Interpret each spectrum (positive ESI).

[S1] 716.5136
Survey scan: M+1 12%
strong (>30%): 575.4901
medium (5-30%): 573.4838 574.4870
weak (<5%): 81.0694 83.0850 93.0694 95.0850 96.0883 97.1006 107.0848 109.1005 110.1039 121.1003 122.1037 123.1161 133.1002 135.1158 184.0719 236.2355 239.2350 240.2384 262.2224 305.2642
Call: Tentative composition C39H73NO8P+. What was isolated is the M+2 isotope of that ion. tR 629 s. CE 27.

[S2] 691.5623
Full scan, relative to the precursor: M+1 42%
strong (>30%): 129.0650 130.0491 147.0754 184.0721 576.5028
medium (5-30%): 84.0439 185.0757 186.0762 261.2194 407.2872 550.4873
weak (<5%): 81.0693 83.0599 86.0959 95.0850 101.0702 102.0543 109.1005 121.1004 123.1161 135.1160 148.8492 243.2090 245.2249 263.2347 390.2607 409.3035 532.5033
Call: Fragments with one fitting formula: 147.0754 C5H11N2O3+, 130.0491 C5H8NO3+, 129.0650 C5H9N2O2+, 84.0439 C4H6NO+. tR 640 s. CE 27.

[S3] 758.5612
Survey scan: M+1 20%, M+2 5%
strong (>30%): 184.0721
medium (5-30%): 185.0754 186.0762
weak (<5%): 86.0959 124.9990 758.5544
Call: Probably PC 34:3, C42H78NO8P, as [M+H]+. What was isolated is the M+2 isotope of that ion. tR 636 s. CE 27.

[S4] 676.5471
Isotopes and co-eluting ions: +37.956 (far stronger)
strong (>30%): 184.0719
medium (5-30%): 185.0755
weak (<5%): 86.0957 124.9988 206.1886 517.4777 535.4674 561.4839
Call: Probably SM 32:1;O2, C37H75N2O6P, as [M+H]+. What was isolated is the M+1 isotope of that ion. tR 626 s. CE 27.

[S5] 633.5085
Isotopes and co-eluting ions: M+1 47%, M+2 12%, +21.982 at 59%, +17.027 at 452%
strong (>30%): 277.2141 [C18H29O2+] 339.2866 [C21H39O3+] 474.4633 492.4740 615.4945 [C39H67O5+ (H2O lost)] 633.5018 [C39H69O6+ (precursor)]
medium (5-30%): 81.0696 [C6H9+] 83.0852 [C6H11+] 93.0695 [C7H9+] 95.0852 [C7H11+] 121.1007 [C9H13+] 123.1163 [C9H15+] 133.1007 [C10H13+] 135.1163 [C10H15+] 148.8305 148.8421 148.8521 148.8625 149.1317 [C11H17+] 151.1107 [C10H15O+] 161.1315 [C12H17+] 179.1416 [C12H19O+] 208.2046 231.2092 [C17H27+] 308.2931 337.2723 [C21H37O3+] 351.2507 [C21H35O4+] 353.2673 [C21H37O4+]
Call: Tentative composition C39H69O6+. tR 625 s. CE 27.

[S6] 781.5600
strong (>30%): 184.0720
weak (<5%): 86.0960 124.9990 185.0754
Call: A weak lead: PC 36:5, C44H78NO8P, [M+H]+. What was isolated is the M+1 isotope of that ion. tR 633 s. CE 27.

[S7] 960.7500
strong (>30%): 81.0694 [C6H9+] 93.0691 [C7H9+] 95.0849 [C7H11+] 107.0849 [C8H11+] 109.1004 [C8H13+] 119.0847 [C9H11+] 121.1004 [C9H13+] 123.1159 [C9H15+] 133.1000 [C10H13+] 135.1160 [C10H15+] 147.1160 [C11H15+] 149.1313 [C11H17+] 243.2092 [C18H27+] 261.2192 [C18H29O+] 277.2141 [C18H29O2+] 279.2292 [C18H31O2+] 293.2085 [C18H29O3+] 295.2242 [C18H31O3+] 353.2658 [C21H37O4+] 631.4888 [C39H67O6+]
medium (5-30%): 91.0536 [C7H7+] 99.0796 [C6H11O+] 105.0691 [C8H9+] 151.1109 [C10H15O+] 161.1311 [C12H17+] 163.1471 [C12H19+] 165.1260 [C11H17O+] 259.2037 [C18H27O+]
Call: Tentative composition C57H102NO10+. tR 635 s. CE 27.

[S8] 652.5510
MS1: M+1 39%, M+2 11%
strong (>30%): 337.2712 [C21H37O3+] 339.2868 [C21H39O3+] 617.5098 [C39H69O5+ (H2O + NH3 lost)]
medium (5-30%): 81.0695 [C6H9+] 83.0851 [C6H11+] 95.0850 [C7H11+] 97.1007 [C7H13+] 99.0799 [C6H11O+] 109.1006 [C8H13+] 121.1004 [C9H13+] 123.1161 [C9H15+] 135.1160 [C10H15+] 147.1158 [C11H15+] 149.1315 [C11H17+] 163.1470 [C12H19+] 243.2090 [C18H27+] 245.2246 [C18H29+] 261.2194 [C18H29O+] 263.2350 [C18H31O+] 279.2298 [C18H31O2+] 335.2556 [C21H35O3+] 353.2661 [C21H37O4+] 355.2817 [C21H39O4+] 599.4995 [C39H67O4+ (2 H2O + NH3 lost)]
weak (<5%): 137.1316 161.1314 [C12H17+] 165.1263 [C11H17O+] 265.2507 [C18H33O+]
Call: Tentative composition C39H74NO6+. tR 641 s. CE 27.

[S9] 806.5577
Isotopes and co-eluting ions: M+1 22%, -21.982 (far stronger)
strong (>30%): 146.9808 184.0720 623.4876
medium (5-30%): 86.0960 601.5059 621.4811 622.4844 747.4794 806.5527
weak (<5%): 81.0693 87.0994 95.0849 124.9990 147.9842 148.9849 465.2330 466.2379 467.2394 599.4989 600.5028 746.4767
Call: Tentative composition C44H80NNaO8P+. What was isolated is the M+2 isotope of that ion. tR 640 s. CE 27.

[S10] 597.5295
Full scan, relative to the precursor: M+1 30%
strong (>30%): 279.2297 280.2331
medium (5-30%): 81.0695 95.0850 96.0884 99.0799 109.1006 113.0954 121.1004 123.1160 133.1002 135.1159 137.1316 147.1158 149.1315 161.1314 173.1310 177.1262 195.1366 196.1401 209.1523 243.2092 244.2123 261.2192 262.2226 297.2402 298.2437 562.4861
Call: C36H70NO5+; most likely C36H66O5 as [M+NH4]+. No structure assigned. Class: Fatty Acyls. What was isolated is the M+1 isotope of that ion. tR 636 s. CE 27.

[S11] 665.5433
strong (>30%): 129.0650 [C5H9N2O2+] 130.0490 [C5H8NO3+] 147.0754 [C5H11N2O3+]
medium (5-30%): 84.0437 [C4H6NO+] 101.0701 [C4H9N2O+] 245.2248 [C18H29+] 263.2352 [C18H31O+] 280.2624 [C18H34NO+] 383.2874 [C21H39N2O4+] 392.2768 [C23H38NO4+] 409.3022 [C23H41N2O4+]
weak (<5%): 79.0874 83.0599 [C4H7N2+] 109.1005 [C8H13+] 119.1058 136.1521 140.0440 148.0421 208.9226 298.9373 391.2928 [C23H39N2O3+]
Call: C39H73N2O6+; most likely C39H72N2O6 as [M+H]+. No structure assigned. Class: Carboxylic acids and derivatives. tR 634 s. CE 27.
Possible structures for C39H72N2O6 [M+H]+ (probability): CCCCCCCCC=CCCCCCCCC(=O)OC(CCCCCCCC)CCCCCCC(=O)NC(CCC(N)=O)C(=O)O (in silico): 0.05 | CCCCCCCCC=CCCCCCCCC(=O)OC(CCCCCCC)CCCCCCCC(=O)NC(CCC(N)=O)C(=O)O (in silico): 0.05 | something else: 0.90

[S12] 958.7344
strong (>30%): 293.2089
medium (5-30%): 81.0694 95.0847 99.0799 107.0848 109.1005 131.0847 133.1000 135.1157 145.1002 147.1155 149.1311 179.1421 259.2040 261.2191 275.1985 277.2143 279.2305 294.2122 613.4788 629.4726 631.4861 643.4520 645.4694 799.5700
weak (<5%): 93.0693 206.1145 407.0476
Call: Fragments with one fitting formula: 149.1311 C11H17+, 147.1155 C11H15+, 145.1002 C11H13+, 135.1157 C10H15+, 133.1000 C10H13+, 131.0847 C10H11+, 109.1005 C8H13+, 107.0848 C8H11+, 99.0799 C6H11O+, 95.0847 C7H11+, 81.0694 C6H9+. tR 627 s. CE 27.

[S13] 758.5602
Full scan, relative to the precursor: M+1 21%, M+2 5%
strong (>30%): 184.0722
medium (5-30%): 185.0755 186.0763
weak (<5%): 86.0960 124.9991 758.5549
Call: Tentatively PE-NMe(16:0/20:3(8Z,11Z,14Z)), CCCCCC=CCC=CCC=CCCCCCCC(=O)OC(COC(=O)CCCCCCCCCCCCCCC)COP(=O)(O)OCCNC or a related isomer (C42H78NO8P, [M+H]+). Class: Glycerophospholipids. What was isolated is the M+2 isotope of that ion. tR 629 s. CE 27.

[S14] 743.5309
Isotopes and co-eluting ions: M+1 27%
strong (>30%): 184.0720 602.5089 [C36H69NNaO4+ (C2H8NO4P lost)]
medium (5-30%): 600.5027 601.5059
weak (<5%): 81.0694 [C6H9+] 82.0727 83.0850 86.0958 93.0693 95.0850 [C7H11+] 96.0884 97.1007 107.0848 109.1004 110.1039 121.1003 122.1037 123.1161 124.1193 133.1001 135.1159 185.0755 263.2356 264.2383 265.2415 307.2803 339.2773 599.4994
Call: Tentative composition C38H77N2NaO8P+. This ion alone may not settle the call. tR 635 s. CE 27.

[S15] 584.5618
strong (>30%): 584.5571 [C36H74NO4+ (precursor)]
medium (5-30%): 300.2875 [C18H38NO2+] 311.2920 [C20H39O2+]
weak (<5%): 89.0592 133.0851 177.1103 255.2300 [C16H31O2+] 256.2617 279.2298 [C18H31O2+] 283.2610 [C18H35O2+] 318.2973 [C18H40NO3+] 328.3184 [C20H42NO2+] 356.3490 [C22H46NO2+] 371.2258 522.5211 [C34H68NO2+ (C2H6O2 lost)]
Call: Tentative composition C36H74NO4+. tR 637 s. CE 27.

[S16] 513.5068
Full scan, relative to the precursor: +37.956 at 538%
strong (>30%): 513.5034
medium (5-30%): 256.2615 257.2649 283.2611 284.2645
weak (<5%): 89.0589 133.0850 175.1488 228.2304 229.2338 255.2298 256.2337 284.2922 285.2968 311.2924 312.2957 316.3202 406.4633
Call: The ion is C32H66NO3+. What was isolated is the M+1 isotope of that ion. tR 628 s. CE 27.

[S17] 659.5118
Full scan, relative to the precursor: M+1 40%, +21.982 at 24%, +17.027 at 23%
strong (>30%): 206.1888 [C14H24N+] 500.4789 [C34H62NO+ (C2H10NO5P lost)]
medium (5-30%): 234.2199 [C16H28N+] 336.3236 [C22H42NO+] 518.4893 [C34H64NO2+ (C2H8NO4P lost)]
weak (<5%): 105.0692 109.1004 189.1623 312.3238 434.4314 659.5197
Call: Probably PE-Cer 34:2;O2, C36H71N2O6P, as [M+H]+. tR 630 s. CE 27.

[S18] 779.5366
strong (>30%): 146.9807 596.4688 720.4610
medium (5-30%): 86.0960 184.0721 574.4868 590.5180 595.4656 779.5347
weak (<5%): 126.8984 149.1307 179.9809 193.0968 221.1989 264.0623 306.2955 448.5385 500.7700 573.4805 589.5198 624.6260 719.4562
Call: Precursor loses C3H9N to 720.4610. Fragments with one fitting formula: 86.0960 C5H12N+. tR 633 s. CE 27.

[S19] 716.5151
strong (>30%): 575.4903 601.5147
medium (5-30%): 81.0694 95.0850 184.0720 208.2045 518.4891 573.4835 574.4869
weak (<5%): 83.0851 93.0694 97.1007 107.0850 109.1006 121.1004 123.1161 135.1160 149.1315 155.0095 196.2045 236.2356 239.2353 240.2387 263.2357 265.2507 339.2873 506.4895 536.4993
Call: Tentative composition C35H74NO13+. The call may need more than this one scan. tR 636 s. CE 27.

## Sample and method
Source: Helicoverpa armigera
MS platform: Thermo Fusion Tribrid Orbitrap
Treatment: artificial diet (control)
Time: early response (0.5-6 h)
Method: positive mode
Medium: artificial diet
Material: whole larvae
Sample: sample source: Early
Study: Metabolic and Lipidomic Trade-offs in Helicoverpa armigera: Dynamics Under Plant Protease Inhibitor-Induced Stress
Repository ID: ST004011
